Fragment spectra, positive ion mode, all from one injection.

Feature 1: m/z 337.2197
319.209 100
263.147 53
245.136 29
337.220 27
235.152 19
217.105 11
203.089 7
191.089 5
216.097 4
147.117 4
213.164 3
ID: Neutral losses: H2O to 319.209. Tentative formulas, best first: C20H33O2S+ (74% of fragment height). Assuming C20H33O2S+: fragments: 319.209 C20H31OS+, 263.147 C16H23OS+, 235.152 C15H23S+, 191.089 C12H15S+. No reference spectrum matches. Eluted at 9.1 min.

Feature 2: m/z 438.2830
406.257 100 C21H37NNaO5+
438.284 55 C22H41NNaO6+ (precursor)
95.049 11 C6H7O+
109.065 4 C7H9O+
133.101 4
107.086 4
153.091 3
266.173 3
159.117 3
95.086 3
ID: Ion formula probably C22H41NNaO6+. Another ion of the same compound would help confirm this. Eluted at 9.1 min.

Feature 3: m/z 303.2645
226.180 100 C13H24NO2+
159.117 21 C12H15+
258.206 17 C14H28NO3+
259.191 11
163.148 10 C12H19+
121.101 10
180.175 9
107.086 9 C8H11+
119.086 9 C9H11+
133.101 9 C10H13+
95.086 9 C7H11+
285.185 8
81.070 8 C6H9+
173.132 7
285.149 6
109.101 6 C8H13+
93.070 5 C7H9+
181.159 5
97.065 5 C6H9O+
243.139 5
171.117 5
208.169 4 C13H22NO+
102.055 4 C4H8NO2+
147.117 4 C11H15+
85.065 4 C5H9O+
105.070 4 C8H9+
145.101 4 C11H13+
153.128 4 C10H17O+
135.117 4 C10H15+
285.222 4
109.065 4
83.086 4
267.174 4
149.097 4
157.101 4
161.133 4
ID: Ion formula probably C16H35N2O3+. Another ion of the same compound would help confirm this. Eluted at 9.2 min.

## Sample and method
Source given for the study: environmental samples
Acquired on: Q Exactive
Study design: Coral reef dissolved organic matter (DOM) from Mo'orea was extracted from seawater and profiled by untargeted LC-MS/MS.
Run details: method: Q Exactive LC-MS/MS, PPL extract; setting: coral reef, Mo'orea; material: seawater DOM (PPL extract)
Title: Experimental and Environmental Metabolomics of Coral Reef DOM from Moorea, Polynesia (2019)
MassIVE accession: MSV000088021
